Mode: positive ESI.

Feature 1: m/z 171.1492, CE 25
**M [5-25%]** 55.0542 [C4H7+]; 69.0699 [C5H9+]; 83.0855 [C6H11+ (C3H8N2O lost)]; 107.0854 [C8H11+ (CH8N2O lost)]; 107.9504; 111.0440; 111.0806 [C7H11O+ (C2H8N2 lost)]; 125.0959 [C8H13O+ (CH6N2 lost)]; 125.9609
**S [25-100%]** 72.0444 [C3H6NO+ (C6H13N lost)]; 89.0709 [C3H9N2O+ (C6H10 lost)]; 114.9714; 148.9768; 171.1491 [C9H19N2O+ precursor]
ID: Ion formula probably C9H19N2O+. Confidence 0.64. The spectrum may be mixed. RT 0.4 min.

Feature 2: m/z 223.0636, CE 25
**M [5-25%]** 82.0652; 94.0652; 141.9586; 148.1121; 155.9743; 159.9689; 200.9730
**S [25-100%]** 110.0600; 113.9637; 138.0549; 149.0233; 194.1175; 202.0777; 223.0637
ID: Small ions: 110.0600 C6H8NO+, 94.0652 C6H8N+, 82.0652 C5H8N+. RT 0.3 min.

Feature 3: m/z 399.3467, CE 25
**M [5-25%]** 83.0495 [C5H7O+]; 100.0217; 134.0008; 167.0554; 256.1992; 273.2065 [C15H29O4+]
**S [25-100%]** 71.0856 [C5H11+]; 85.1011 [C6H13+]; 101.0596 [C5H9O2+]; 111.0440 [C6H7O2+]; 129.0545 [C6H9O3+]; 147.0650 [C6H11O4+]; 202.0777; 255.1956 [C15H27O3+]
ID: Likely formula C24H46O4 ([M+H]+, ion C24H47O4+). Confidence 0.98. RT 0.4 min.
Chance of each structure for C24H46O4 [M+H]+: bis(7-methyloctyl) hexanedioate, CC(C)CCCCCCOC(=O)CCCCC(=O)OCCCCCCC(C)C (21%); bis(3,5,5-trimethylhexyl) hexanedioate, CC(CCOC(=O)CCCCC(=O)OCCC(C)CC(C)(C)C)CC(C)(C)C (5%); other (74%)

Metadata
Organism: Homo sapiens
MS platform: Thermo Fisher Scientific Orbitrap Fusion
Extract: methanol
Clinical group: maternal vitamin D deficient (25-D <20 ng/mL)
Material: breast milk
Run details: chromatography: Reversed phase; Phenomenex Luna C18 (100 mm x 1 mm, 3-micron, 100 angstrom Pore); sample source: Maternal Breast Milk MS Ionization; vitamin d status: Low
Project: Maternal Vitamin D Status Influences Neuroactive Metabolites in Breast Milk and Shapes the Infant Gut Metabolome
